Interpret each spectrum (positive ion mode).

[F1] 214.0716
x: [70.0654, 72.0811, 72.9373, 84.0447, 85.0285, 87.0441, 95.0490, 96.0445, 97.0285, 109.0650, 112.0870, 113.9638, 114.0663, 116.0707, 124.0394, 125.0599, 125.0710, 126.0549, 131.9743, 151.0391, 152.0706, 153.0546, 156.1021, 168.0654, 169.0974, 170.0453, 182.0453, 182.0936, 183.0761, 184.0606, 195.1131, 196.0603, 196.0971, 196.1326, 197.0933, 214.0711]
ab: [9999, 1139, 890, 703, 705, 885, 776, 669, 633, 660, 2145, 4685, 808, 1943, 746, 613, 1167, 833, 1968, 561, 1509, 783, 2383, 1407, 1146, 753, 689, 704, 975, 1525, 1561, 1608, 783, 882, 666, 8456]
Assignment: Ion formula C9H12NO5+; adduct and structure open. This scan alone may not settle the call. Estimated probability 0.90. Elutes at 0.3 min.
Annotated peaks: 70.0654 C4H8N+ (C5H4O5 lost); 84.0447 C4H6NO+ (C5H6O4 lost); 85.0285 C4H5O2+ (C5H7NO3 lost); 87.0441 C4H7O2+ (C5H5NO3 lost); 95.0490 C6H7O+ (C3H5NO4 lost); 96.0445 C5H6NO+ (C4H6O4 lost); 97.0285 C5H5O2+ (C4H7NO3 lost); 109.0650 C7H9O+ (C2H3NO4 lost); 116.0707 C5H10NO2+ (C4H2O3 lost); 124.0394 C6H6NO2+ (C3H6O3 lost); 125.0599 C7H9O2+ (C2H3NO3 lost); 126.0549 C6H8NO2+ (C3H4O3 lost); 151.0391 C8H7O3+ (CH5NO2 lost); 152.0706 C8H10NO2+ (CH2O3 lost); 153.0546 C8H9O3+ (CH3NO2 lost); 168.0654 C8H10NO3+ (CH2O2 lost); 170.0453 C7H8NO4+ (C2H4O lost); 182.0453 C8H8NO4+ (CH4O lost); 184.0606 C8H10NO4+ (CH2O lost); 196.0603 C9H10NO4+ (H2O lost); 214.0711 C9H12NO5+ (precursor)

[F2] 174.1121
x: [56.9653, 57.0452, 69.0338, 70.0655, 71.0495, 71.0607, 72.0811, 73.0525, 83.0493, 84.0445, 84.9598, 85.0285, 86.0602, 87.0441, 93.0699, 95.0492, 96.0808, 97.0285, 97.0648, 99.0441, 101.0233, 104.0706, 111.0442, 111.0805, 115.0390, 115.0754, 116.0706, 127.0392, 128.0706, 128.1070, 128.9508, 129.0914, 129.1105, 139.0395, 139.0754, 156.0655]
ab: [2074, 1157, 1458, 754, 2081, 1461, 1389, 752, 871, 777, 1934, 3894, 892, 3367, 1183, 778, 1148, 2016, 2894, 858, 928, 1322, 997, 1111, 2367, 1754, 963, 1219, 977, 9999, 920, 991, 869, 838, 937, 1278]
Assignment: Ion C8H16NO3+, likely [M+H]+ of C8H15NO3; structure open. Estimated probability 0.75. Elutes at 0.4 min.
Annotated peaks: 69.0338 C4H5O+ (C4H11NO2 lost); 70.0655 C4H8N+ (C4H8O3 lost); 71.0495 C4H7O+ (C4H9NO2 lost); 72.0811 C4H10N+ (C4H6O3 lost); 83.0493 C5H7O+ (C3H9NO2 lost); 84.0445 C4H6NO+ (C4H10O2 lost); 85.0285 C4H5O2+ (C4H11NO lost); 86.0602 C4H8NO+ (C4H8O2 lost); 87.0441 C4H7O2+ (C4H9NO lost); 93.0699 C7H9+ (CH7NO3 lost); 95.0492 C6H7O+ (C2H9NO2 lost); 96.0808 C6H10N+ (C2H6O3 lost); 97.0285 C5H5O2+ (C3H11NO lost); 97.0648 C6H9O+ (C2H7NO2 lost); 99.0441 C5H7O2+ (C3H9NO lost); 101.0233 C4H5O3+ (C4H11N lost); 104.0706 C4H10NO2+ (C4H6O lost); 111.0442 C6H7O2+ (C2H9NO lost); 111.0805 C7H11O+ (CH5NO2 lost); 115.0390 C5H7O3+ (C3H9N lost); 115.0754 C6H11O2+ (C2H5NO lost); 116.0706 C5H10NO2+ (C3H6O lost); 128.0706 C6H10NO2+ (C2H6O lost); 128.1070 C7H14NO+ (CH2O2 lost); 129.0914 C7H13O2+ (CH3NO lost); 139.0754 C8H11O2+ (H2O + NH3 lost)

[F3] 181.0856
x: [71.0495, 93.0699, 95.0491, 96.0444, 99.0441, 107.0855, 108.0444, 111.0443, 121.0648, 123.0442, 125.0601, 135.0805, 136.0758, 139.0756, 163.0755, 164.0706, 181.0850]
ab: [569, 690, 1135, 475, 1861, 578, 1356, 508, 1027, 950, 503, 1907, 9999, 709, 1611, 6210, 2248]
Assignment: Ion formula C10H13O3+; adduct and structure open. This scan alone may not settle the call. Some main peaks are unassigned, so the spectrum may be mixed. Elutes at 0.8 min.

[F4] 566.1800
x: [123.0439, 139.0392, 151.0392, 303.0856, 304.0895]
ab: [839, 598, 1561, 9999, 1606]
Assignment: Low-mass fragments fit 139.0392 C7H7O3+. Tentative formulas, best first: C33H28NO8+ 0.28. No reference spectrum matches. Elutes at 1.4 min.

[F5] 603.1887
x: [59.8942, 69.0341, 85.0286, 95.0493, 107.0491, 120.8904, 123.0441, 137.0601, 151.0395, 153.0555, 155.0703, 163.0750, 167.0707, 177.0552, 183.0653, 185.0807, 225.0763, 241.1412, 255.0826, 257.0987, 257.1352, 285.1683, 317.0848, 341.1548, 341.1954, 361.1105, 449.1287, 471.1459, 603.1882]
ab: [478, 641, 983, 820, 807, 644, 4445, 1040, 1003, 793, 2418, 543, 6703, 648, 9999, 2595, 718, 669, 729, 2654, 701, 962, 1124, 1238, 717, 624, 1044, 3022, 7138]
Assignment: Neutral losses: C5H8O4 to 471.1459. Tentative formulas, best first: C30H35O11S+ 0.56. The first would be C30H34O11S as [M+H]+. If C30H35O11S+: fragment formulas: 449.1287 C22H25O8S+, 361.1105 C19H21O5S+, 341.1548 C24H21O2+, 317.0848 C17H17O4S+, 257.1352 C17H21S+, 257.0987 C16H17OS+, 255.0826 C16H15OS+, 225.0763 C11H13O5+, 185.0807 C9H13O4+, 183.0653 C9H11O4+, 177.0552 C10H9O3+, 167.0707 C9H11O3+, 163.0750 C10H11O2+, 155.0703 C8H11O3+, 153.0555 C8H9O3+, 151.0395 C8H7O3+, 137.0601 C8H9O2+, 123.0441 C7H7O2+, 107.0491 C7H7O+, 95.0493 C6H7O+, 85.0286 C4H5O2+, 69.0341 C4H5O+. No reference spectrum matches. Elutes at 1.6 min.

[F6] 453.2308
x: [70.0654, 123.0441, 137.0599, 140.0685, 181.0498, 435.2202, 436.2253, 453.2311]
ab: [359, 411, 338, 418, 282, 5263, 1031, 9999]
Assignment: Neutral losses: H2O to 435.2202. Low-mass fragments fit 123.0441 C7H7O2+, 70.0654 C4H8N+. No formula scored well. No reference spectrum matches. Elutes at 1.8 min.

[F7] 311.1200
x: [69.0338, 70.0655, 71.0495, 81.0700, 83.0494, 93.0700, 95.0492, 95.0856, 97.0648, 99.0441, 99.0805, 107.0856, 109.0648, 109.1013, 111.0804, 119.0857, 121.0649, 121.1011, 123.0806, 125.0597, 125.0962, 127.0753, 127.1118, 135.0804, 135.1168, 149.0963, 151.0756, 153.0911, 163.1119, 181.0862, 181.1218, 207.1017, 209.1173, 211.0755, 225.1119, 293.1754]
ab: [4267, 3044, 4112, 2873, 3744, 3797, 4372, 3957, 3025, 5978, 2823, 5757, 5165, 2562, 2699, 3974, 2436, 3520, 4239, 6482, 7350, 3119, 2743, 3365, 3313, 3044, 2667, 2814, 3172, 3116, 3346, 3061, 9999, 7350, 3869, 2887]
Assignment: Low-mass fragments fit 127.1118 C8H15O+, 125.0962 C8H13O+, 125.0597 C7H9O2+, 121.1011 C9H13+, 121.0649 C8H9O+, 119.0857 C9H11+, 109.1013 C8H13+, 107.0856 C8H11+, 99.0805 C6H11O+, 99.0441 C5H7O2+, 95.0856 C7H11+, 95.0492 C6H7O+, 93.0700 C7H9+, 83.0494 C5H7O+, 81.0700 C6H9+, 71.0495 C4H7O+, 70.0655 C4H8N+, 69.0338 C4H5O+. Often a marker: 70.0655 (proline immonium); isomers are possible. No formula scored well. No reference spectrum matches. Elutes at 1.8 min.

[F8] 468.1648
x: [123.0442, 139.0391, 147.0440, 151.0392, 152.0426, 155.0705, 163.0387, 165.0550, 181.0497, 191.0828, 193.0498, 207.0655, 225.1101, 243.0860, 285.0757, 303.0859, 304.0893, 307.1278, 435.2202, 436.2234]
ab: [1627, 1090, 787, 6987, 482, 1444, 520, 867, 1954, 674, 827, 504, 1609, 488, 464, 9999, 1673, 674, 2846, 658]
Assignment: Ion formula probably C25H26NO8+. Estimated probability 0.51. Elutes at 1.9 min.
Annotated peaks: 123.0442 C7H7O2+; 139.0391 C7H7O3+; 147.0440 C9H7O2+; 151.0392 C8H7O3+; 155.0705 C8H11O3+; 163.0387 C9H7O3+; 165.0550 C9H9O3+; 181.0497 C9H9O4+; 193.0498 C10H9O4+; 207.0655 C11H11O4+; 243.0860 C11H15O6+; 285.0757 C16H13O5+ (C9H13NO3 lost); 303.0859 C16H15O6+ (C9H11NO2 lost)

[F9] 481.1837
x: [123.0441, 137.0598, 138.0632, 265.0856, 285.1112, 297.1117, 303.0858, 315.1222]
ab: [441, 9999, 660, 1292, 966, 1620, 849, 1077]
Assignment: Ion formula probably C27H29O8+. Estimated probability 0.86. Elutes at 1.9 min.
Annotated peaks: 123.0441 C7H7O2+; 137.0598 C8H9O2+; 265.0856 C17H13O3+; 285.1112 C17H17O4+ (C10H12O4 lost); 297.1117 C18H17O4+ (C9H12O4 lost); 303.0858 C16H15O6+ (C11H14O2 lost); 315.1222 C18H19O5+ (C9H10O3 lost)

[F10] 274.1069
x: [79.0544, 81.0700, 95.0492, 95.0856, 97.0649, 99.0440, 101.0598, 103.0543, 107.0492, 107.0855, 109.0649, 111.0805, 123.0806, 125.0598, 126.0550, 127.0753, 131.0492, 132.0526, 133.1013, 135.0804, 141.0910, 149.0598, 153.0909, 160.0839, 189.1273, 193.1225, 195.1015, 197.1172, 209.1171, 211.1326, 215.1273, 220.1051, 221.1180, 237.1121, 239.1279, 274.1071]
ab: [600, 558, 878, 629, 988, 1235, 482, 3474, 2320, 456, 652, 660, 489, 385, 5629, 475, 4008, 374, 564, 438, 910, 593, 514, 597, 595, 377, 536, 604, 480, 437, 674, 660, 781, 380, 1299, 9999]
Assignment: Tentative formulas, best first: C15H16NO4+ 0.55. The first would be C15H15NO4 as [M+H]+. If C15H16NO4+: fragments: 153.0909 C9H13O2+, 149.0598 C9H9O2+, 135.0804 C9H11O+, 133.1013 C10H13+, 131.0492 C9H7O+, 127.0753 C7H11O2+, 126.0550 C6H8NO2+, 125.0598 C7H9O2+, 111.0805 C7H11O+, 109.0649 C7H9O+, 107.0855 C8H11+, 107.0492 C7H7O+, 103.0543 C8H7+, 101.0598 C5H9O2+, 99.0440 C5H7O2+, 97.0649 C6H9O+, 95.0856 C7H11+, 95.0492 C6H7O+, 81.0700 C6H9+, 79.0544 C6H7+. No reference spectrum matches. Elutes at 2.0 min.

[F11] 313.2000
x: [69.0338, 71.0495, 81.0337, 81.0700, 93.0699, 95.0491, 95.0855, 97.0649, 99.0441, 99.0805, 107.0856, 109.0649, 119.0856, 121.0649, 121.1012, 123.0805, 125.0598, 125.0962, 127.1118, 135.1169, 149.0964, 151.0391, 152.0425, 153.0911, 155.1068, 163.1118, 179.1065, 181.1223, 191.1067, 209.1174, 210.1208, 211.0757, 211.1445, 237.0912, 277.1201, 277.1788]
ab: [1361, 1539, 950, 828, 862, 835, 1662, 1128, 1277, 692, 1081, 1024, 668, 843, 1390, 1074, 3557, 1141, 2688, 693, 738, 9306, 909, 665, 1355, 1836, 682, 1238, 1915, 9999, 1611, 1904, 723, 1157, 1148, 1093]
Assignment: Ion C17H29O5+, likely [M+H]+ of C17H28O5; structure open. This scan alone may not settle the call. Estimated probability 0.85. Elutes at 2.1 min.
Annotated peaks: 69.0338 C4H5O+; 71.0495 C4H7O+; 81.0337 C5H5O+; 81.0700 C6H9+; 93.0699 C7H9+; 95.0491 C6H7O+; 95.0855 C7H11+; 97.0649 C6H9O+; 99.0441 C5H7O2+; 99.0805 C6H11O+; 107.0856 C8H11+; 109.0649 C7H9O+; 119.0856 C9H11+ (C8H18O5 lost); 121.0649 C8H9O+ (C9H20O4 lost); 121.1012 C9H13+ (C8H16O5 lost); 125.0598 C7H9O2+ (C10H20O3 lost); 125.0962 C8H13O+ (C9H16O4 lost); 127.1118 C8H15O+ (C9H14O4 lost); 135.1169 C10H15+ (C7H14O5 lost); 149.0964 C10H13O+ (C7H16O4 lost); 151.0391 C8H7O3+ (C9H22O2 lost); 153.0911 C9H13O2+ (C8H16O3 lost); 155.1068 C9H15O2+ (C8H14O3 lost); 163.1118 C11H15O+ (C6H14O4 lost); 179.1065 C11H15O2+ (C6H14O3 lost); 181.1223 C11H17O2+ (C6H12O3 lost); 209.1174 C12H17O3+ (C5H12O2 lost); 277.1788 C17H25O3+ (2 H2O lost)
Chance of each structure for C17H28O5 [M+H]+: CCC1OC(=O)C(C)C(O)C(C)CC(C)C(=O)C=C(C)C1O: 0.06; Methynolide, CCC1OC(=O)C(C)C(O)C(C)CC(C)C(=O)C=CC1(C)O: 0.04; not listed: 0.90

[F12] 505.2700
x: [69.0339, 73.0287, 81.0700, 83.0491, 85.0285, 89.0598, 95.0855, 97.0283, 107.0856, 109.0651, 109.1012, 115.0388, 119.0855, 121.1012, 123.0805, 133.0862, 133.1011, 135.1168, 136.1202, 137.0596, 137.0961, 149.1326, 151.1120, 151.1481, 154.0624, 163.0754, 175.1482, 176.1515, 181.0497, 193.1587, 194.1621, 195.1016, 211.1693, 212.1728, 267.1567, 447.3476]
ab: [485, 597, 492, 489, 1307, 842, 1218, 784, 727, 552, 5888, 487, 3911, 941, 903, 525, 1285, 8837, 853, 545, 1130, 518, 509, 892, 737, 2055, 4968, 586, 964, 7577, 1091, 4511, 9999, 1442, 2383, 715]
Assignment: Low-mass fragments fit 151.1481 C11H19+, 151.1120 C10H15O+, 149.1326 C11H17+, 135.1168 C10H15+, 133.1011 C10H13+, 133.0862 C6H13O3+, 121.1012 C9H13+, 119.0855 C9H11+, 109.1012 C8H13+, 109.0651 C7H9O+, 107.0856 C8H11+, 95.0855 C7H11+, 89.0598 C4H9O2+, 85.0285 C4H5O2+, 73.0287 C3H5O2+. No formula scored well. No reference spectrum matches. Elutes at 2.2 min.

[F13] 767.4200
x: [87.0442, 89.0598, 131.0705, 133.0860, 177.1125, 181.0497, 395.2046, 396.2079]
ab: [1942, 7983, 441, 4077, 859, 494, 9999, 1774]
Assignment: Ion formula probably C38H64NaO14+. Another ion of the same compound would help confirm this. Estimated probability 0.76. Elutes at 2.3 min.
Annotated peaks: 87.0442 C4H7O2+; 89.0598 C4H9O2+; 131.0705 C6H11O3+; 133.0860 C6H13O3+; 177.1125 C8H17O4+; 181.0497 C9H9O4+

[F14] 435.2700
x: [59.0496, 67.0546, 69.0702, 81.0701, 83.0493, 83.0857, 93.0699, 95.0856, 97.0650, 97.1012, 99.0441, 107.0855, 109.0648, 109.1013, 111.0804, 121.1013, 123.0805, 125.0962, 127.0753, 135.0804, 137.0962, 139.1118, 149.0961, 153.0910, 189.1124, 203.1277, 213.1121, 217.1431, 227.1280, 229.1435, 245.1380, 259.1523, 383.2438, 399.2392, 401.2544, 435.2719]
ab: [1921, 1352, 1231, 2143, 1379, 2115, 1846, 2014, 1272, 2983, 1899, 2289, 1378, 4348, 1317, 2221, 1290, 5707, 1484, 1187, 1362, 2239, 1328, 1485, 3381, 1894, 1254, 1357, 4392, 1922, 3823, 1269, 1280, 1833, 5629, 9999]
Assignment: Low-mass fragments fit 137.0962 C9H13O+, 125.0962 C8H13O+, 121.1013 C9H13+, 109.1013 C8H13+, 109.0648 C7H9O+, 107.0855 C8H11+, 99.0441 C5H7O2+, 97.1012 C7H13+, 97.0650 C6H9O+, 95.0856 C7H11+, 93.0699 C7H9+, 83.0857 C6H11+, 83.0493 C5H7O+, 81.0701 C6H9+, 69.0702 C5H9+, 67.0546 C5H7+, 59.0496 C3H7O+. No formula scored well. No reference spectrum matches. Elutes at 3.1 min.

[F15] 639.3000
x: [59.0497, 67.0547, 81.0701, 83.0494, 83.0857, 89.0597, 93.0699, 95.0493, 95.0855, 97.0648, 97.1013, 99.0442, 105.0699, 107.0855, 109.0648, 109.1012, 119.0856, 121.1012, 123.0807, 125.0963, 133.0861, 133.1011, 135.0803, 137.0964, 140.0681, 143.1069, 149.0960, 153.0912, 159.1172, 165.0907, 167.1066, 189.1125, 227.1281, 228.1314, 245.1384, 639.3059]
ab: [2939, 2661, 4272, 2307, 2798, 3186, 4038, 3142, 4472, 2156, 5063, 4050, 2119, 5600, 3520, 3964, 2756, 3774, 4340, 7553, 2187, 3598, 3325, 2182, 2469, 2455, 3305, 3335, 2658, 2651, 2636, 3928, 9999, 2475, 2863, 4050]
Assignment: Ion formula probably C30H48NaO13+. Another ion of the same compound would help confirm this. Estimated probability 0.58. Elutes at 3.3 min.
Annotated peaks: 59.0497 C3H7O+; 67.0547 C5H7+; 81.0701 C6H9+; 83.0494 C5H7O+; 83.0857 C6H11+; 89.0597 C4H9O2+; 93.0699 C7H9+; 95.0493 C6H7O+; 95.0855 C7H11+; 97.0648 C6H9O+; 97.1013 C7H13+; 99.0442 C5H7O2+; 105.0699 C8H9+; 107.0855 C8H11+; 109.0648 C7H9O+; 109.1012 C8H13+; 119.0856 C9H11+; 121.1012 C9H13+; 125.0963 C8H13O+; 133.0861 C6H13O3+; 133.1011 C10H13+; 135.0803 C9H11O+; 137.0964 C9H13O+; 143.1069 C8H15O2+; 149.0960 C10H13O+; 153.0912 C9H13O2+; 159.1172 C12H15+; 165.0907 C10H13O2+; 167.1066 C10H15O2+; 189.1125 C9H17O4+; 227.1281 C12H19O4+; 245.1384 C12H21O5+; 639.3059 C30H48NaO13+ (precursor)

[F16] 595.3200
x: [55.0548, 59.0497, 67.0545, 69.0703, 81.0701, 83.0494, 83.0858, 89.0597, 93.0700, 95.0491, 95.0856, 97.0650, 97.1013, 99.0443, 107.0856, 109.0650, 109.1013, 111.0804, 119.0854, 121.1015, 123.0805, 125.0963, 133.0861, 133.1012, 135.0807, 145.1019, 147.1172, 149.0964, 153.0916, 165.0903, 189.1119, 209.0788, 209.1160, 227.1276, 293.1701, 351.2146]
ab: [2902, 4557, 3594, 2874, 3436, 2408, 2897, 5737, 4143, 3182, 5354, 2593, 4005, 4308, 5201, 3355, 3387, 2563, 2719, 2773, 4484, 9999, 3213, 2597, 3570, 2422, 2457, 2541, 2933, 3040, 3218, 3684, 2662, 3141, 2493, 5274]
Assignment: Low-mass fragments fit 153.0916 C9H13O2+, 149.0964 C10H13O+, 147.1172 C11H15+, 145.1019 C11H13+, 135.0807 C9H11O+, 133.1012 C10H13+, 133.0861 C6H13O3+, 125.0963 C8H13O+, 121.1015 C9H13+, 119.0854 C9H11+, 109.1013 C8H13+, 109.0650 C7H9O+, 107.0856 C8H11+, 99.0443 C5H7O2+, 97.1013 C7H13+, 97.0650 C6H9O+, 95.0856 C7H11+, 95.0491 C6H7O+, 93.0700 C7H9+, 89.0597 C4H9O2+, 83.0858 C6H11+, 83.0494 C5H7O+, 81.0701 C6H9+, 69.0703 C5H9+, 67.0545 C5H7+, 59.0497 C3H7O+, 55.0548 C4H7+. Often a marker: 133.0861 (polyethylene glycol unit), 89.0597 (polyethylene glycol unit); isomers are possible. No formula scored well. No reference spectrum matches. Elutes at 3.5 min.

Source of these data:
Sample origin: Homo sapiens
MS platform: Q Exactive
Study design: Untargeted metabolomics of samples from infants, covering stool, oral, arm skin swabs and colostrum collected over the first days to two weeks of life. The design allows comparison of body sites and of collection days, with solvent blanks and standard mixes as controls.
Sample metadata: time: day 3; extract: ethanol-water (9:1); material: oral cavity swab; method: C18 reverse phase, positive ESI, Q Exactive
MassIVE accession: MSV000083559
